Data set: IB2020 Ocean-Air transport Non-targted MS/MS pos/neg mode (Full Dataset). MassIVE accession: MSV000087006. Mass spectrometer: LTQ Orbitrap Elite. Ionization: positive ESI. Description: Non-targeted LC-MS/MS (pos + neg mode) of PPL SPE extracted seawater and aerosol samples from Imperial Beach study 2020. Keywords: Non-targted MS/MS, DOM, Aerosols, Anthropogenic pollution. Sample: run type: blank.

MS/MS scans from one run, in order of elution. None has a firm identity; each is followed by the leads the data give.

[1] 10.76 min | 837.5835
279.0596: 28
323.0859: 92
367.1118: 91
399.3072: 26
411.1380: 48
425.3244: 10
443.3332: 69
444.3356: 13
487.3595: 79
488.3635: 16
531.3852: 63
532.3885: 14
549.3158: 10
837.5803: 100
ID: Tentative composition C42H87NaO12P+. Estimated probability 0.54.
Chance of each structure for C42H87O12P [M+Na]+: CCCCCCCCCCCCCOCCOCCOCCOCCOP(=O)(O)OCCOCCOCCOCCOCCCCCCCCCCCCC (in silico): 10% | CCCCCCCCCCCCCOCCOCCOCCOCCOCCOP(=O)(O)OCCOCCOCCOCCCCCCCCCCCCC (in silico): 3% | none of these: 87%
Peak assignments: 279.0596 C8H17NaO7P+ | 323.0859 C10H21NaO8P+ | 367.1118 C12H25NaO9P+ | 425.3244 C25H45O5+ | 549.3158 C25H51NaO9P+ | 837.5803 precursor

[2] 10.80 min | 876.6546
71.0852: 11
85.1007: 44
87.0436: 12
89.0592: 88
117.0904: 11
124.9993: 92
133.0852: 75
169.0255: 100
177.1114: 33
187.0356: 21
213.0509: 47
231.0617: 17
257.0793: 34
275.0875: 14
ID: Small ions: 117.0904 C6H13O2+, 89.0592 C4H9O2+, 87.0436 C4H7O2+, 85.1007 C6H13+, 71.0852 C5H11+. Commonly read as 89.0592 (polyethylene glycol unit), though other structures fit.

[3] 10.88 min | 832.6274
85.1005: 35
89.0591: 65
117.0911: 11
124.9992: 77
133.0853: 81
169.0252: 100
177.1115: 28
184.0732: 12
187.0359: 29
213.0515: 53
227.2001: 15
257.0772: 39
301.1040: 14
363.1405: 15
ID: Small ions: 117.0911 C6H13O2+, 89.0591 C4H9O2+, 85.1005 C6H13+. Commonly read as 89.0591 (polyethylene glycol unit), though other structures fit.

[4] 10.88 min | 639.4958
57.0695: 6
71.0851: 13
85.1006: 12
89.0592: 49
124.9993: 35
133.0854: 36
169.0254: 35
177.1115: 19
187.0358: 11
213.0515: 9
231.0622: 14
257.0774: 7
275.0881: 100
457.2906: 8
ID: Ion C34H72O8P+, likely [M+H]+ of C34H71O8P; structure open. Likely class: Organic phosphoric acids and derivatives. Estimated probability 0.80.
Chance of each structure for C34H71O8P [M+H]+: bis[2-(2-tridecoxyethoxy)ethyl] hydrogen phosphate, CCCCCCCCCCCCCOCCOCCOP(=O)(O)OCCOCCOCCCCCCCCCCCCC: 30% | CCCCCCCCCCCCCCCCCCCCCCCCCCOCCOCCOCCOCCOP(=O)(O)O (in silico): 3% | CCCCCCCCCCCCCOCCOCCOCCOCCOP(=O)(O)OCCCCCCCCCCCCC (in silico): 3% | none of these: 64%
Peak assignments: 57.0695 C4H9+ | 71.0851 C5H11+ | 85.1006 C6H13+ | 124.9993 C2H6O4P+ | 169.0254 C4H10O5P+ | 187.0358 C4H12O6P+ | 213.0515 C6H14O6P+ | 231.0622 C6H16O7P+ | 257.0774 C8H18O7P+ | 275.0881 C8H20O8P+ | 457.2906 C21H46O8P+

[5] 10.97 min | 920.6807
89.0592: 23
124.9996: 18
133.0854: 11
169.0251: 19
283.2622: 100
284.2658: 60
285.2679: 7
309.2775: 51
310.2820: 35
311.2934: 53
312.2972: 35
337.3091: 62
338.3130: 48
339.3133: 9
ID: Tentative composition C46H96NO16+. The selected precursor is its M+2 isotope peak. Estimated probability 0.54.

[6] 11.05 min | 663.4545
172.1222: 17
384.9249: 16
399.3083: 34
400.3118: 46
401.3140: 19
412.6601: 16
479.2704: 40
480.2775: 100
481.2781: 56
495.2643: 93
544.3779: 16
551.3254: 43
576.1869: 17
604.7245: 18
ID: Ion C42H64O4P+, likely [M+H]+ of C42H63O4P; structure open.

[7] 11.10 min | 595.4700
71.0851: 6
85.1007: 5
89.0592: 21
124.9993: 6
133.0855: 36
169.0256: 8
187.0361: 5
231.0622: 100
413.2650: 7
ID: Tentative formulas, best first: C32H68O7P+ (97% of fragment height). If right, neutral C32H67O7P, [M+H]+. If C32H68O7P+: peaks explained: 413.2650 C19H42O7P+, 231.0622 C6H16O7P+, 187.0361 C4H12O6P+, 169.0256 C4H10O5P+, 124.9993 C2H6O4P+, 85.1007 C6H13+, 71.0851 C5H11+.

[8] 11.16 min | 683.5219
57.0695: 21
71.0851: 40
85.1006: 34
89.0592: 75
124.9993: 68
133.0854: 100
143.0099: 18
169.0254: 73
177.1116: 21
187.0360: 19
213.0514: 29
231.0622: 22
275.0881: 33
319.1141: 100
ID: Small ions: 89.0592 C4H9O2+, 85.1006 C6H13+, 71.0851 C5H11+, 57.0695 C4H9+. Commonly read as 89.0592 (polyethylene glycol unit), though other structures fit. Tentative formulas, best first: C36H76O9P+ (100% of fragment height).

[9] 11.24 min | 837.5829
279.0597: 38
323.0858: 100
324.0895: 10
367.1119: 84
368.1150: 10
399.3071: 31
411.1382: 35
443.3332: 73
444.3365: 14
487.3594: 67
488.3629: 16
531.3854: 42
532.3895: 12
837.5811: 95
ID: Tentative composition C42H87NaO12P+. Estimated probability 0.54.
Chance of each structure for C42H87O12P [M+Na]+: CCCCCCCCCCCCCOCCOCCOCCOCCOP(=O)(O)OCCOCCOCCOCCOCCCCCCCCCCCCC (in silico): 10% | CCCCCCCCCCCCCOCCOCCOCCOCCOCCOP(=O)(O)OCCOCCOCCOCCCCCCCCCCCCC (in silico): 3% | none of these: 87%
Peak assignments: 279.0597 C8H17NaO7P+ | 323.0858 C10H21NaO8P+ | 367.1119 C12H25NaO9P+ | 837.5811 precursor

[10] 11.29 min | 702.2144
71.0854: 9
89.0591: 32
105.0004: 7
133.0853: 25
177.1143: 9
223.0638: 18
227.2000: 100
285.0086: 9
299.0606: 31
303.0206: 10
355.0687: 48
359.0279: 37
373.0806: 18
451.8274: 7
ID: Reads as siloxane background ion. A better scan would help confirm this. Estimated probability 0.93.

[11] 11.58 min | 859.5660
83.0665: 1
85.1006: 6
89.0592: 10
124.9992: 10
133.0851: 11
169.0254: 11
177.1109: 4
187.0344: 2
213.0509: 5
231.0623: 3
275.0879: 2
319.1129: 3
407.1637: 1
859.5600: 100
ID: Small ions: 89.0592 C4H9O2+, 85.1006 C6H13+. Commonly read as 89.0592 (polyethylene glycol unit), though other structures fit.

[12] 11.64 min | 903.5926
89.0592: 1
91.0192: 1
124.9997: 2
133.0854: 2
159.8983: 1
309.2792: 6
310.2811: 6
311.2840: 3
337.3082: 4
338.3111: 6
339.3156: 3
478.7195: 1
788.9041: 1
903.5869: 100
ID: Small ions: 89.0592 C4H9O2+. Commonly read as 89.0592 (polyethylene glycol unit), though other structures fit.

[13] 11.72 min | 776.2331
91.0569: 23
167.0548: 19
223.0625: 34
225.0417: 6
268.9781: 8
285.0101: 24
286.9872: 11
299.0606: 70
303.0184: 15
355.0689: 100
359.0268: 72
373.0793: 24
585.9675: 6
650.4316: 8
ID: Reads as siloxane background ion. Estimated probability 0.95.

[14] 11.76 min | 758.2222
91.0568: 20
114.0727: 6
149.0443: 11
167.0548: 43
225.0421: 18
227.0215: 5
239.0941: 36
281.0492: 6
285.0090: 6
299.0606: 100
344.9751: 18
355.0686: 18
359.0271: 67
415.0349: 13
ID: Reads as siloxane background ion. Estimated probability 0.95.

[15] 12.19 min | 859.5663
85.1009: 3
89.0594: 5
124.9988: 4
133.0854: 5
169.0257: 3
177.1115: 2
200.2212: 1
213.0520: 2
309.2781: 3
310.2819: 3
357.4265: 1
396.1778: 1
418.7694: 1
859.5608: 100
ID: Small ions: 89.0594 C4H9O2+, 85.1009 C6H13+. Commonly read as 89.0594 (polyethylene glycol unit), though other structures fit.

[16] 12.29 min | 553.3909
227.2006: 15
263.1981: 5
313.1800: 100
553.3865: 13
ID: Tentative composition C30H58NaO5S+. A better scan would help confirm this. Estimated probability 0.69.
Chance of each structure for C30H58O5S [M+Na]+: Didodecyl 3,3'-sulphinylbispropionate, CCCCCCCCCCCCOC(=O)CC[S+]([O-])CCC(=O)OCCCCCCCCCCCC: 24% | none of these: 76%
Peak assignments: 263.1981 C15H28NaO2+ | 313.1800 C15H30NaO3S+ | 553.3865 precursor

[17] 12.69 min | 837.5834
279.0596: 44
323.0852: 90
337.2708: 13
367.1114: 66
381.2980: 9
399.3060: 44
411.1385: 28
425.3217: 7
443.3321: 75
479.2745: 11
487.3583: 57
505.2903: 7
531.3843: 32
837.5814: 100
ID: Tentative composition C42H87NaO12P+. Estimated probability 0.54.
Chance of each structure for C42H87O12P [M+Na]+: CCCCCCCCCCCCCOCCOCCOCCOCCOP(=O)(O)OCCOCCOCCOCCOCCCCCCCCCCCCC (in silico): 10% | CCCCCCCCCCCCCOCCOCCOCCOCCOCCOP(=O)(O)OCCOCCOCCOCCCCCCCCCCCCC (in silico): 3% | none of these: 87%
Peak assignments: 279.0596 C8H17NaO7P+ | 381.2980 C23H41O4+ | 399.3060 C21H44NaO5+ | 425.3217 C23H46NaO5+ | 443.3321 C23H48NaO6+ | 487.3583 C25H52NaO7+ | 531.3843 C27H56NaO8+ | 837.5814 precursor

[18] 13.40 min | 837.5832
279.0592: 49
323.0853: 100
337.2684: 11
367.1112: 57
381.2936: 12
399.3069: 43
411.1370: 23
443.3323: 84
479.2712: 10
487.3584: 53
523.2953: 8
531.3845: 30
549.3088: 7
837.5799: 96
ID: Tentative composition C42H87NaO12P+. Estimated probability 0.54.
Chance of each structure for C42H87O12P [M+Na]+: CCCCCCCCCCCCCOCCOCCOCCOCCOP(=O)(O)OCCOCCOCCOCCOCCCCCCCCCCCCC (in silico): 10% | CCCCCCCCCCCCCOCCOCCOCCOCCOCCOP(=O)(O)OCCOCCOCCOCCCCCCCCCCCCC (in silico): 3% | none of these: 87%
Peak assignments: 279.0592 C8H17NaO7P+ | 337.2684 C19H38NaO3+ | 399.3069 C21H44NaO5+ | 443.3323 C23H48NaO6+ | 479.2712 C21H45NaO8P+ | 487.3584 C25H52NaO7+ | 837.5799 precursor

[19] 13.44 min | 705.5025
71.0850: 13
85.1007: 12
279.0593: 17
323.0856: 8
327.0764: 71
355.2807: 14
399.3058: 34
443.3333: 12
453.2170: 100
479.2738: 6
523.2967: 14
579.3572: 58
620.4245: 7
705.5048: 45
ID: Tentative composition C45H70O4P+. A better scan would help confirm this. Estimated probability 0.71.
Chance of each structure for C45H69O4P [M+H]+: tris(4-nonylphenyl) phosphate, CCCCCCCCCc1ccc(OP(=O)(Oc2ccc(CCCCCCCCC)cc2)Oc2ccc(CCCCCCCCC)cc2)cc1: 5% | tris(2-nonylphenyl) phosphate, CCCCCCCCCc1ccccc1OP(=O)(Oc1ccccc1CCCCCCCCC)Oc1ccccc1CCCCCCCCC: 5% | none of these: 90%
Peak assignments: 71.0850 C5H11+ | 85.1007 C6H13+ | 327.0764 C18H16O4P+ | 453.2170 C27H34O4P+ | 523.2967 C32H44O4P+ | 579.3572 C36H52O4P+ | 705.5048 precursor

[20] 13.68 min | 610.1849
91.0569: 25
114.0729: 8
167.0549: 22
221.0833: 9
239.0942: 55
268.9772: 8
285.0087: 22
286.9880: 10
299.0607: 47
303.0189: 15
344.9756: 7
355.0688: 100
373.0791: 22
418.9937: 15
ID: Reads as siloxane background ion. Estimated probability 0.95.

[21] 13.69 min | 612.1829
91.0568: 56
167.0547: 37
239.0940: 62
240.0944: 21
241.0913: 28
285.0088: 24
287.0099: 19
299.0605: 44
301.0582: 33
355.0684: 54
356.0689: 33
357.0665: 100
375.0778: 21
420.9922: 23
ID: Not annotated.

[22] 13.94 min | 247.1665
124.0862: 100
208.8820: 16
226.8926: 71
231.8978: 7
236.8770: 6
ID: Reads as inorganic or metal-containing ion. A better scan would help confirm this. Estimated probability 0.78.

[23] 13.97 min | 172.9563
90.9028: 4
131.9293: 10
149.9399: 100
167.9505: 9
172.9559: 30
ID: Reads as inorganic or metal-containing ion. Estimated probability 0.80.

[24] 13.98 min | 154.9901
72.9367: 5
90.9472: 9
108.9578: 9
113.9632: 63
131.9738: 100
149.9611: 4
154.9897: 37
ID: Reads as inorganic or metal-containing ion. Estimated probability 0.80.

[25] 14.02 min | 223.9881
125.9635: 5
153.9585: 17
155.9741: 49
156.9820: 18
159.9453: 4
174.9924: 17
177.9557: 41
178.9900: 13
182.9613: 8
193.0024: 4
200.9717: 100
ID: Reads as inorganic or metal-containing ion. Estimated probability 0.80.

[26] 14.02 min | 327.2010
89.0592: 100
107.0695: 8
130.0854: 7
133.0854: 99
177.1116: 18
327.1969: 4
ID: Likely heptaethylene glycol, OCCOCCOCCOCCOCCOCCOCCO or a close isomer (C14H30O8, [M+H]+). Estimated probability 0.80.
Chance of each structure for C14H30O8 [M+H]+: heptaethylene glycol, OCCOCCOCCOCCOCCOCCOCCO: 43% | none of these: 57%
Peak assignments: 89.0592 C4H9O2+ | 107.0695 C4H11O3+ | 327.1969 precursor

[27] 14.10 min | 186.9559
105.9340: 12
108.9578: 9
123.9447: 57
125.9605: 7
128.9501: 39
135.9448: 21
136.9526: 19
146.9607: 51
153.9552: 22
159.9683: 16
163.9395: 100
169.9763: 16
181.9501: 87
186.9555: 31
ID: Reads as inorganic or metal-containing ion. Estimated probability 0.80.

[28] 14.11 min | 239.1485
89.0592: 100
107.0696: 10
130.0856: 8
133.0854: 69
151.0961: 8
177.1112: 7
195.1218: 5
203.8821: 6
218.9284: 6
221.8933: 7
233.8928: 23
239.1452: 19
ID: Likely pentaethylene glycol, OCCOCCOCCOCCOCCO or a close isomer (C10H22O6, [M+H]+). Likely class: Organooxygen compounds. Estimated probability 0.79.
Chance of each structure for C10H22O6 [M+H]+: pentaethylene glycol, OCCOCCOCCOCCOCCO: 43% | none of these: 57%
Peak assignments: 89.0592 C4H9O2+ | 107.0696 C4H11O3+ | 151.0961 C6H15O4+ | 195.1218 C8H19O5+ | 239.1452 precursor

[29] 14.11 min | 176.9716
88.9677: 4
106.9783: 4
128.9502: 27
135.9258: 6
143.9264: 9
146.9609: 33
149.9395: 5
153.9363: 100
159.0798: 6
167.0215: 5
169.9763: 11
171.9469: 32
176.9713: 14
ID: Reads as inorganic or metal-containing ion. Estimated probability 0.80.
